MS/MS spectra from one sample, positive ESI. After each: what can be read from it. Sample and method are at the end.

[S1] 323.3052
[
323.3049 999 = C20H39N2O+ precursor
85.0764 365 = C4H9N2+
56.0501 145 = C3H6N+
70.0657 71 = C4H8N+
278.2837 24 = C19H36N+ (loss of CH3NO)
57.0705 20 = C4H9+
71.0860 14
68.0500 9
95.0860 7
123.0916 7
85.1016 7
69.0703 6
83.0860 6
]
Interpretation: Ion formula probably C20H39N2O+. (p = 0.73). Elutes at 384 s.

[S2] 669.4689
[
581.3807 999 = C34H54NaO6+ (loss of C5H12O)
669.4677 547 = C39H66NaO7+ precursor
116.0707 539
98.0604 306
429.2617 256 = C24H38NaO5+
74.0969 174
144.0652 127
651.4581 123
335.2179 121
485.3250 109 = C28H46NaO5+
211.0573 104 = C8H12NaO5+
529.3494 99 = C30H50NaO6+
57.0705 91 = C4H9+
540.3764 90
218.0850 89
254.2467 86
247.1298 83 = C13H20NaO3+
89.0599 81
218.0582 81
370.2933 79
138.0285 78
416.2520 75
]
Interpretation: Ion formula probably C39H66NaO7+. This spectrum alone may not be enough to confirm it. (p = 0.66). Elutes at 384 s.

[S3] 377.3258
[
89.0601 999
57.0705 598 = C4H9+
71.0861 559 = C5H11+
85.1016 299 = C6H13+
133.0859 287
195.1224 131 = C8H19O5+
107.0707 69 = C4H11O3+
151.0962 51 = C6H15O4+
69.0702 45 = C5H9+
177.1114 38
99.1169 33
111.0918 27
73.0653 22
55.0546 21
127.1479 18
226.2543 15
97.1013 14
87.0445 14
83.0858 13
109.1007 13
289.1933 13
113.1326 13
]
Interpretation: Tentatively 2-[2-[2-(2-tridecoxyethoxy)ethoxy]ethoxy]ethanol, CCCCCCCCCCCCCOCCOCCOCCOCCO or a related isomer (C21H44O5, [M+H]+). (p = 0.58). Elutes at 391 s.
Candidates for C21H44O5 [M+H]+, with the chance of each: 58% 2-[2-[2-(2-tridecoxyethoxy)ethoxy]ethoxy]ethanol, CCCCCCCCCCCCCOCCOCCOCCOCCO | 42% none of these

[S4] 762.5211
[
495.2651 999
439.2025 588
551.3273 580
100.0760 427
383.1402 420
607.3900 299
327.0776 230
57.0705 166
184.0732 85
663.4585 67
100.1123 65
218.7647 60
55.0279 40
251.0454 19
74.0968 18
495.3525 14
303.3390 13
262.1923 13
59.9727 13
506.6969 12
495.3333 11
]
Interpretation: By mass alone: 100.1123 C6H14N+, 100.0760 C5H10NO+. Elutes at 374 s.

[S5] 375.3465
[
89.0601 999
57.0705 385 = C4H9+
71.0861 349 = C5H11+
85.1016 217 = C6H13+
151.0963 131 = C6H15O4+
133.0858 118
107.0707 64 = C4H11O3+
69.0704 38
59.0498 29
83.0859 27
99.1170 23
73.0652 22
97.1008 20
55.0549 15
303.3423 14
87.0441 12
160.8992 11
]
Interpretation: Tentatively 1-[2-[2-(2-butoxyethoxy)ethoxy]ethoxy]dodecane, CCCCCCCCCCCCOCCOCCOCCOCCCC or a related isomer (C22H46O4, [M+H]+). (p = 0.52). Elutes at 374 s.
Candidates for C22H46O4 [M+H]+, with the chance of each: 37% 1-[2-[2-(2-butoxyethoxy)ethoxy]ethoxy]dodecane, CCCCCCCCCCCCOCCOCCOCCOCCCC | 9% 2-[2-(2-hexadecoxyethoxy)ethoxy]ethanol, CCCCCCCCCCCCCCCCOCCOCCOCCO | 54% none of these

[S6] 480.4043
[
408.3466 999 = C25H46NO3+ (loss of C4H8O)
308.3305 497 = C21H42N+
462.3939 302 = C29H52NO3+ (loss of H2O)
109.0647 188 = C7H9O+
74.0971 150 = C4H12N+
240.2685 140 = C16H34N+
137.0599 131 = C8H9O2+
324.3237 96
57.0704 93 = C4H9+
390.3361 90 = C25H44NO2+ (loss of C4H10O2)
81.0703 87 = C6H9+
163.1114 84 = C11H15O+
220.0144 80
69.0704 66 = C5H9+
123.0806 62 = C8H11O+
86.0966 62 = C5H12N+
306.3155 62 = C21H40N+
256.2631 54 = C16H34NO+
85.1014 48 = C6H13+
71.0860 48 = C5H11+
127.0753 46 = C7H11O2+
362.3444 42
]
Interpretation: Ion formula probably C29H54NO4+. (p = 0.68). Elutes at 383 s.

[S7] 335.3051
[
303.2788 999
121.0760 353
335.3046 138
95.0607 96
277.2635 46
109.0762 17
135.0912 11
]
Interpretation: Ion formula probably C21H39N2O+. Elutes at 384 s.

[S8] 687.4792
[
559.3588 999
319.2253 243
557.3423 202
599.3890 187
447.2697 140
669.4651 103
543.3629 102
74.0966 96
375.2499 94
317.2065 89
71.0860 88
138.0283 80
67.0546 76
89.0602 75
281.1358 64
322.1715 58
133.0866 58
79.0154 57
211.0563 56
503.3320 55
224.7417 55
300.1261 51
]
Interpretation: By mass alone: 89.0602 C4H9O2+, 74.0966 C4H12N+, 71.0860 C5H11+, 67.0546 C5H7+. Elutes at 377 s.

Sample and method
Organism: Streptomyces sp.
Acquired on: Q Exactive HF
Study design: Non-targeted metabolomics of extracts from Streptomyces isolates, intended for natural product discovery in a teaching class. Extracts of several isolates are compared with a media blank and a QC mix.
Title: Tuebingen Natural Product discover Class
Keywords: Natural compounds, Streptomyces
Repository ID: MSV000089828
